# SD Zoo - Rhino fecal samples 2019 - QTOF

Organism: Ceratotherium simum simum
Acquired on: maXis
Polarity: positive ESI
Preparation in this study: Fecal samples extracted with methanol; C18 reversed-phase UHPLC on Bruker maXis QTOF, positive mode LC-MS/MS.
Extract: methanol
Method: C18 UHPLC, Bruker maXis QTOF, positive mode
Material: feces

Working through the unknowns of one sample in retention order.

dict(Title="S1", ParentMz=537.2520, RtSeconds=442, mz_array=[295.1490,436.2206,440.2236,463.2181,464.2202,465.2262,477.2300,478.2332,509.2563,519.2417,520.2369,522.2174,535.3712,537.2489], intensity_array=[0.024,0.034,0.038,0.025,0.249,0.074,0.034,0.033,0.063,0.043,0.026,0.026,0.041,1.000], annotation=["","","C29H30NO3+ loss of C3H3N3O","","C31H30NO3+ loss of CH3N3O","","C30H29N4O2+ loss of C2H4O2","","C31H33N4O3+ loss of CO","C32H31N4O3+ loss of H2O","","","","precursor"])
Annotation: Best ion formula, uncertain: C32H33N4O4+. This scan alone may not settle the call.
Structure candidates for C32H32N4O4 [M+H]+, most likely first: C=Cc1c(C)c2cc3nc(cc4[nH]c(cc5nc(cc1[nH]2)C(C)=C5CC)c(C)c4C(=O)O)C(CCC(=O)O)=C3C: 7%; CCC1=C(C)C2=CC3=NC(=CC4=NC(=CC5=NC(=CC1=N2)C(C)=C5)C(C)=C4CCC(=O)O)C(CCC(=O)O)=C3C: 4%; none of these: 89%

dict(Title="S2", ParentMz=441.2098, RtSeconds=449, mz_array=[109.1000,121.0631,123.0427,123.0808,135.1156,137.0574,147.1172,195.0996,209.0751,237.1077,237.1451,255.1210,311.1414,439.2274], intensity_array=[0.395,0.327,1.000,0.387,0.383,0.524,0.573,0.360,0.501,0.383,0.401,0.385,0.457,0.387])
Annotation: Best ion formula, uncertain: C22H33O9+. This scan alone may not settle the call. Much of the strong signal is not assigned to this ion.

dict(Title="S3", ParentMz=409.3105, RtSeconds=456, mz_array=[107.0850,119.0844,121.1022,123.0402,137.0959,161.1322,175.1107,189.1264,203.1433,217.1586,218.1618,243.1764,255.1760,409.3096], intensity_array=[0.028,0.026,0.036,0.028,0.024,0.056,0.038,0.034,0.089,0.112,0.031,0.026,0.031,1.000], annotation=["C8H11+","C9H11+","C9H13+","","C9H13O+","C12H17+","C12H15O+","C13H17O+","C14H19O+","C15H21O+","","","C18H23O+","precursor"])
Annotation: Best ion formula, uncertain: C28H41O2+.
Structure candidates for C28H40O2 [M+H]+, most likely first: CC1CC(=O)CC2(C)C1CCC1(C)C2CC=C2C3=C(CCC(C)(C)C3=O)CCC21C: 13%; ganodesterone, CC(C)C(C)C=CC(C)C1CCC2C3=CC(=O)C4=CC(=O)CCC4(C)C3CCC21C: 3%; C=C(C)c1cc(C(C)(C)C)cc(Cc2cc(C(C)(C)C)cc(C(C)(C)C)c2O)c1O: 3%; none of these: 81%

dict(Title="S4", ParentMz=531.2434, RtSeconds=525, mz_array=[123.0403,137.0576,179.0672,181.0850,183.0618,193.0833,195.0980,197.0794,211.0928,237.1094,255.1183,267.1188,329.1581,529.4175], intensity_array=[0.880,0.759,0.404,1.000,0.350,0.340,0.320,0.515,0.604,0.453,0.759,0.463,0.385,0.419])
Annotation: Best ion formula, uncertain: C25H39O12+. This scan alone may not settle the call. Much of the strong signal is not assigned to this ion.

dict(Title="S5", ParentMz=675.6760, RtSeconds=545, mz_array=[121.0998,123.0423,149.1312,181.0813,197.0792,209.0780,237.1093,303.3058,304.3090,321.3163,322.3212,329.1565,338.3415,339.3458], intensity_array=[0.075,0.135,0.068,0.074,0.095,0.077,0.077,0.158,0.075,0.289,0.100,0.077,1.000,0.229], annotation=["C9H13+","","C11H17+","","","","","C22H39+","","C22H41O+","","","C22H44NO+",""])
Annotation: Best ion formula, uncertain: C44H87N2O2+. This scan alone may not settle the call.

dict(Title="S6", ParentMz=311.1463, RtSeconds=545, mz_array=[88.0756,102.0924,109.1019,123.0417,123.0817,123.1152,181.0836,183.0638,221.1114,237.1140,251.1262,309.1256,309.1719,311.1438], intensity_array=[0.751,0.635,0.543,0.580,0.789,0.500,1.000,0.644,0.488,0.491,0.482,0.515,0.402,0.751], annotation=["","","C8H13+","","","","","","","","C12H20NaO4+ loss of C2H4O2","","","precursor"])
Annotation: Best ion formula, uncertain: C14H24NaO6+. This scan alone may not settle the call.

dict(Title="S7", ParentMz=247.1657, RtSeconds=547, mz_array=[81.0729,107.0607,124.0864,125.0896,148.0872,165.1123], intensity_array=[0.047,0.079,1.000,0.060,0.212,0.102], annotation=["","C6H7N2+","C6H10N3+","","C8H10N3+ loss of C4H9N3","C8H13N4+ loss of C4H6N2"])
Annotation: Best ion formula, uncertain: C12H19N6+.

dict(Title="S8", ParentMz=338.3419, RtSeconds=574, mz_array=[83.0860,95.0851,97.0654,97.1009,100.0768,107.0854,111.0808,114.0914,121.1013,135.1170,149.1322,163.1478,303.3027,338.3417], intensity_array=[1.000,0.575,0.410,0.791,0.489,0.539,0.385,0.466,0.637,0.862,0.638,0.442,0.411,0.426], annotation=["C6H11+","C7H11+","C6H9O+","C7H13+","C5H10NO+","C8H11+","C7H11O+","C6H12NO+","C9H13+","C10H15+","C11H17+","C12H19+","C22H39+ loss of H2O + NH3","precursor"])
Annotation: Likely formula C22H43NO ([M+H]+, ion C22H44NO+). Class: Fatty Acyls.

dict(Title="S9", ParentMz=515.2465, RtSeconds=596, mz_array=[123.0413,137.0576,179.0683,181.0839,193.0818,195.0988,197.0779,209.0778,211.0954,237.1099,239.1246,251.1223,255.1209,267.1204], intensity_array=[1.000,0.642,0.319,0.649,0.302,0.498,0.804,0.468,0.279,0.476,0.275,0.261,0.418,0.277], annotation=["","","","","","","","","","","C11H20NaO4+","","",""])
Annotation: Best ion formula, uncertain: C23H40NaO11+. This scan alone may not settle the call.

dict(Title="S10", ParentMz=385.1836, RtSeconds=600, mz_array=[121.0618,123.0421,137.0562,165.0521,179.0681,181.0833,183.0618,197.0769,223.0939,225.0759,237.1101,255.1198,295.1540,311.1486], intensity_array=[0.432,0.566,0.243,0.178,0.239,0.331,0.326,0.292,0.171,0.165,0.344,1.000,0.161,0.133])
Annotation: Tentative formulas, best first: C17H30NaO8+ (89% of fragment height). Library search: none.

dict(Title="S11", ParentMz=338.3422, RtSeconds=605, mz_array=[83.0857,95.0856,97.0649,97.1016,107.0848,109.1012,111.0810,114.0908,121.1010,135.1158,149.1318,163.1480,303.3047,338.3403], intensity_array=[0.668,0.647,0.421,1.000,0.445,0.469,0.457,0.496,0.546,0.762,0.574,0.368,0.382,0.496], annotation=["C6H11+","C7H11+","C6H9O+","C7H13+","C8H11+","C8H13+","C7H11O+","C6H12NO+","C9H13+","C10H15+","C11H17+","C12H19+","C22H39+ loss of H2O + NH3","precursor"])
Annotation: Likely formula C22H43NO ([M+H]+, ion C22H44NO+). Class: Fatty Acyls.

dict(Title="S12", ParentMz=441.2100, RtSeconds=610, mz_array=[121.0630,123.0416,137.0570,179.0684,181.0833,193.0836,195.1002,197.0792,223.0960,237.1098,251.1243,255.1211,267.1205,439.2241], intensity_array=[0.301,1.000,0.382,0.356,0.393,0.437,0.284,0.294,0.278,0.904,0.479,0.384,0.268,0.292], annotation=["C6H10NaO+","","","","","","","","","","C12H20NaO4+","","",""])
Annotation: Likely formula C20H34O9 ([M+Na]+, ion C20H34NaO9+). This scan alone may not settle the call.

dict(Title="S13", ParentMz=295.1516, RtSeconds=615, mz_array=[121.0650,123.0437,123.0811,179.0676,180.0715,181.0818,195.0978,221.1116,235.0936,235.1268,237.1095,293.1351,293.1730,295.1489], intensity_array=[0.087,0.242,0.071,1.000,0.105,0.084,0.169,0.085,0.188,0.124,0.820,0.102,0.122,0.257], annotation=["C8H9O+","","C8H11O+","","","","","","C11H16NaO4+ loss of C3H8O","","","","",""])
Annotation: Best ion formula, uncertain: C14H24NaO5+.
Structure candidates for C14H24O5 [M+Na]+, most likely first: 1,2-bis[(4S)-2,2-dimethyl-1,3-dioxolan-4-yl]but-3-en-2-ol, C=CC(O)(CC1COC(C)(C)O1)C1COC(C)(C)O1: 16%; none of these: 84%

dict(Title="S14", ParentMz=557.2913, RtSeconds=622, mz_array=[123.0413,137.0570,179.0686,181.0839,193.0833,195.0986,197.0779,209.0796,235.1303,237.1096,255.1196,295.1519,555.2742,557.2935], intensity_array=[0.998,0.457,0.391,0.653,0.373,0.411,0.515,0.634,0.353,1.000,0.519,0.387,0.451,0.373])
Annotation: Tentative formulas, best first: C26H46NaO11+ (100% of fragment height). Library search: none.

dict(Title="S15", ParentMz=351.1781, RtSeconds=627, mz_array=[123.0424,179.0674,181.0834,193.0825,221.1145,235.0950,235.1320,237.1098,291.1196,291.1572,293.1346,349.1642,349.1953,351.1756], intensity_array=[0.360,0.266,0.260,0.224,0.238,0.729,0.149,0.347,0.169,0.234,1.000,0.232,0.442,0.561], annotation=["","","","","C11H18NaO3+","C11H16NaO4+","","","C14H20NaO5+ loss of C3H8O","C15H24NaO4+ loss of C2H4O2","C14H22NaO5+ loss of C3H6O","","","precursor"])
Annotation: Likely formula C17H28O6 ([M+Na]+, ion C17H28NaO6+).
